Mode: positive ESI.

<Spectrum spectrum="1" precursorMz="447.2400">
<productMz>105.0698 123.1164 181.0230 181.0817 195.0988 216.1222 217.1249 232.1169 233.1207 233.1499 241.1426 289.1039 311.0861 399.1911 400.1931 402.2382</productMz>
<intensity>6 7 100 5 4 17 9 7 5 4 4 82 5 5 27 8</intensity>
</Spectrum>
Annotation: Fragments with one fitting formula: 123.1164 C9H15+, 105.0698 C8H9+. No confident formula. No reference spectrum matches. Observed at 6.5 min.

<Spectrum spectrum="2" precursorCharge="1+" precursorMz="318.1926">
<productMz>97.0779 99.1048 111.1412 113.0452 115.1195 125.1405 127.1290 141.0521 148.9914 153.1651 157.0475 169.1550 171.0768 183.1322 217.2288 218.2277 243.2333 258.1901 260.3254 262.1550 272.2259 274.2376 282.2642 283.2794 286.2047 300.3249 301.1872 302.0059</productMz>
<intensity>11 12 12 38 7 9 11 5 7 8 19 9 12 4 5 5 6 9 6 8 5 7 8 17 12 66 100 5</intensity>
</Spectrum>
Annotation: Ion formula probably C15H28NO6+. This scan alone may not settle the call. Observed at 6.7 min.

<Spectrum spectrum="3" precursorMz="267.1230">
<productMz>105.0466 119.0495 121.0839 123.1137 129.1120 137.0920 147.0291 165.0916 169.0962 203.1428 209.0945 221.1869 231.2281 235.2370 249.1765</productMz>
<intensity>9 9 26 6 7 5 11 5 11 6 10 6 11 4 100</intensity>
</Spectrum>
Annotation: Ion formula probably C14H19O5+. This scan alone may not settle the call. Some main peaks are unassigned, so the spectrum may be mixed. Observed at 6.7 min.

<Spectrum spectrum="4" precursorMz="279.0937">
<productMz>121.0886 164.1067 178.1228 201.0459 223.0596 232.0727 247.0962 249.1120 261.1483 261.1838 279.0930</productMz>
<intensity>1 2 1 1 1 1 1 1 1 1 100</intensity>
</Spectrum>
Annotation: Ion formula probably C18H16OP+. This scan alone may not settle the call. Observed at 6.7 min.

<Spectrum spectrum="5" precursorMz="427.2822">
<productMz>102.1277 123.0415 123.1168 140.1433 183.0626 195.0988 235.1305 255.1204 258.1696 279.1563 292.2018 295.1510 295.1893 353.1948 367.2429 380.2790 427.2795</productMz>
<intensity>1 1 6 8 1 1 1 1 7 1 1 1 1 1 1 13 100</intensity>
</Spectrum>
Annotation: Fragments with one fitting formula: 140.1433 C9H18N+, 123.1168 C9H15+, 102.1277 C6H16N+. No confident formula. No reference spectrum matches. Observed at 6.8 min.

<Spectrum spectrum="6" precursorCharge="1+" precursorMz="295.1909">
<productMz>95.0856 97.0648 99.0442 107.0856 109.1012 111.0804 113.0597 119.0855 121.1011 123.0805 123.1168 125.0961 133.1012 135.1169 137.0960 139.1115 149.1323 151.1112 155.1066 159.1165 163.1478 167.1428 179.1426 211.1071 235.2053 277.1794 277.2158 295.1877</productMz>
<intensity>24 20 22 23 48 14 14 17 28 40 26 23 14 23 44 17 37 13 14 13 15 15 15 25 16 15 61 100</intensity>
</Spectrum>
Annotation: Neutral losses: H2O to 277.1794, C5H8O4 to 163.1478, C6H10O4 to 149.1323. Fragments with one fitting formula: 163.1478 C12H19+, 159.1165 C12H15+, 149.1323 C11H17+, 135.1169 C10H15+, 133.1012 C10H13+, 123.1168 C9H15+, 121.1011 C9H13+, 119.0855 C9H11+, 109.1012 C8H13+, 107.0856 C8H11+, 95.0856 C7H11+. No confident formula. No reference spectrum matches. Observed at 6.9 min.

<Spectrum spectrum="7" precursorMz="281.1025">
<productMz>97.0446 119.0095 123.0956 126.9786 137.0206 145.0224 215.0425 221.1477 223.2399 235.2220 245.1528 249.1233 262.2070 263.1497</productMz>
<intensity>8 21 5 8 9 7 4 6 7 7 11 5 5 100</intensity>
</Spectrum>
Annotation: Ion formula C14H17O6+; adduct and structure open. This scan alone may not settle the call. Some main peaks are unassigned, so the spectrum may be mixed. Observed at 7.0 min.

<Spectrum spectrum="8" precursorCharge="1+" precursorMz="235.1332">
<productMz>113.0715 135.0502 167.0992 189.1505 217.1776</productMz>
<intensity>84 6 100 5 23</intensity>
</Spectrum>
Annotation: Ion formula C14H19O3+; adduct and structure open. This scan alone may not settle the call. Some main peaks are unassigned, so the spectrum may be mixed. Observed at 7.1 min.

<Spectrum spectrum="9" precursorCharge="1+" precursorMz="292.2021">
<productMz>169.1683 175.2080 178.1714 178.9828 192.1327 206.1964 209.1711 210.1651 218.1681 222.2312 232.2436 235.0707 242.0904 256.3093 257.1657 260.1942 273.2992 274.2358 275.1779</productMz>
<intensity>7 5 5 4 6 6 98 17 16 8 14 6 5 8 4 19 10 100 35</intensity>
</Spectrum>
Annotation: Ion formula probably C16H26N3O2+. This scan alone may not settle the call. Observed at 7.5 min.

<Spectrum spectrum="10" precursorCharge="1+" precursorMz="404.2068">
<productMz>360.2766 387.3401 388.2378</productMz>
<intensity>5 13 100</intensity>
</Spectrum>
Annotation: Ion formula probably C22H30NO6+. This scan alone may not settle the call. Some main peaks are unassigned, so the spectrum may be mixed. Observed at 7.5 min.

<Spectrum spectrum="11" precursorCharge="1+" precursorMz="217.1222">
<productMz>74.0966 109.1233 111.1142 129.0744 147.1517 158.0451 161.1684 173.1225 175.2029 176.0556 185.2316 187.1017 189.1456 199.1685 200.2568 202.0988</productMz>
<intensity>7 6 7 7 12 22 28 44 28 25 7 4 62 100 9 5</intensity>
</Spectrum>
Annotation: Ion formula C14H17O2+; adduct and structure open. This scan alone may not settle the call. Some main peaks are unassigned, so the spectrum may be mixed. Observed at 7.5 min.

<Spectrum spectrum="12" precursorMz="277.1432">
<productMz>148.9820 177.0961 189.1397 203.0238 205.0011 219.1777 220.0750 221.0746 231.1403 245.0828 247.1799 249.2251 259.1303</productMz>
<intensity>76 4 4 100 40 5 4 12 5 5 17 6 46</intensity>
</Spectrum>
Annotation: Ion formula probably C16H21O4+. This scan alone may not settle the call. Observed at 8.0 min.

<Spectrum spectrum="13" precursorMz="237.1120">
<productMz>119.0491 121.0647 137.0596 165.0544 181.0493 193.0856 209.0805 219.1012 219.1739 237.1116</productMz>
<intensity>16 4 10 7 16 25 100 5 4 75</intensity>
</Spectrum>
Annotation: Likely formula C13H16O4 ([M+H]+, ion C13H17O4+). Observed at 8.0 min.
Peak assignments: 119.0491 C8H7O+ loss of C5H10O3; 121.0647 C8H9O+ loss of C5H8O3; 137.0596 C8H9O2+ loss of C5H8O2; 165.0544 C9H9O3+ loss of C4H8O; 181.0493 C9H9O4+ loss of C4H8; 193.0856 C11H13O3+ loss of C2H4O; 209.0805 C11H13O4+ loss of C2H4; 219.1012 C13H15O3+ loss of H2O; 237.1116 C13H17O4+ (precursor)

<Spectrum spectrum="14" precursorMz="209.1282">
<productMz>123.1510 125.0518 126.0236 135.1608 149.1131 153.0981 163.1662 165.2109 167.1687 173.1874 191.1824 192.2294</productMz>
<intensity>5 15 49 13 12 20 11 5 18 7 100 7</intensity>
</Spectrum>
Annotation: Ion formula C11H17N2O2+; adduct and structure open. This scan alone may not settle the call. Some main peaks are unassigned, so the spectrum may be mixed. Observed at 8.0 min.

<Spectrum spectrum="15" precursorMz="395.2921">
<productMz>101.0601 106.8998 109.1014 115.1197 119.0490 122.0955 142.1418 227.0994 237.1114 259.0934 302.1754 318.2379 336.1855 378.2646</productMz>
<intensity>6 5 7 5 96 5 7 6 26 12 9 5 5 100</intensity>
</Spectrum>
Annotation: Neutral losses: NH3 to 378.2646. Candidate ion formulas, none certain: C22H39N2O4+ 0.72. Assuming C22H39N2O4+: assigned ions: 378.2646 C22H36NO4+, 237.1114 C13H17O4+, 122.0955 C8H12N+, 119.0490 C8H7O+, 109.1014 C8H13+, 101.0601 C5H9O2+. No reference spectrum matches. Observed at 8.3 min.

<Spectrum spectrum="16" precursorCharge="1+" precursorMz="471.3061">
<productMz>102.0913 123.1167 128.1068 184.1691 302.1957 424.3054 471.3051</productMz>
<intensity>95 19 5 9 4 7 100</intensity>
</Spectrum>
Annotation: Likely formula C24H42N2O7 ([M+H]+, ion C24H43N2O7+). Observed at 8.3 min.
Peak assignments: 102.0913 C5H12NO+; 123.1167 C9H15+; 128.1068 C7H14NO+; 184.1691 C11H22NO+; 302.1957 C15H28NO5+ loss of C9H15NO2; 471.3051 C24H43N2O7+ (precursor)

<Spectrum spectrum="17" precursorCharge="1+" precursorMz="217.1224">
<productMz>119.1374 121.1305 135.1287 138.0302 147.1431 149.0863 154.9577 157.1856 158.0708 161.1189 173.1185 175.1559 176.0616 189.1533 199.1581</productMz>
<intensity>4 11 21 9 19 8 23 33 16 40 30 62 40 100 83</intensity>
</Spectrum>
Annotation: Ion formula C14H17O2+; adduct and structure open. This scan alone may not settle the call. Some main peaks are unassigned, so the spectrum may be mixed. Observed at 8.6 min.

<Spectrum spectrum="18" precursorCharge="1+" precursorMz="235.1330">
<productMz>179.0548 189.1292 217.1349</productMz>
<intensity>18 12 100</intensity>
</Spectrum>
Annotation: Ion formula C14H19O3+; adduct and structure open. This scan alone may not settle the call. Some main peaks are unassigned, so the spectrum may be mixed. Observed at 8.6 min.

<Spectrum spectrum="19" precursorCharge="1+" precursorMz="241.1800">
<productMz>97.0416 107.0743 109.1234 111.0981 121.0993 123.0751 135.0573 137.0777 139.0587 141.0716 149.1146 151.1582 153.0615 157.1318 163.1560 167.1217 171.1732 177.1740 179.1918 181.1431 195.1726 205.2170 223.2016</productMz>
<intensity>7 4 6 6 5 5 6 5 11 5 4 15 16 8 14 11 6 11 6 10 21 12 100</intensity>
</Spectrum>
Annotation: Ion formula C14H25O3+; adduct and structure open. This scan alone may not settle the call. Some main peaks are unassigned, so the spectrum may be mixed. Observed at 8.7 min.

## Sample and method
Organism: Homo sapiens
Acquired on: LTQ Orbitrap Velos
Study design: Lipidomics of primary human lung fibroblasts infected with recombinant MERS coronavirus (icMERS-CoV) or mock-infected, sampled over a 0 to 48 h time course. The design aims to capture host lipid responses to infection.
Sample: time: 48 h; treatment: icMERS-CoV infection; material: primary lung fibroblasts; method: lipidomics LC-MS/MS, HSST3 column, positive mode
Study: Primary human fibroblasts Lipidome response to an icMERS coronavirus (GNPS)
